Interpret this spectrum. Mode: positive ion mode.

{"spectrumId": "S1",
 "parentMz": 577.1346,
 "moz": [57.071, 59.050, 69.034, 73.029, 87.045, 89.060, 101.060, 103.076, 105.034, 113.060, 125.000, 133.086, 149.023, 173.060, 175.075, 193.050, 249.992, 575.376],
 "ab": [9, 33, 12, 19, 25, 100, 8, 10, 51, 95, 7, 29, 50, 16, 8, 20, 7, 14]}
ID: Tentative formulas, best first: C30H25O12+ (score 0.28, explains 90%). By mass alone: 89.060 C4H9O2+, 87.045 C4H7O2+, 73.029 C3H5O2+, 59.050 C3H7O+, 57.071 C4H9+. Eluted at 22.9 min.

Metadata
Species: Theonella swinhoei
MS platform: Q Exactive
Strain: yellow chemotype
Project: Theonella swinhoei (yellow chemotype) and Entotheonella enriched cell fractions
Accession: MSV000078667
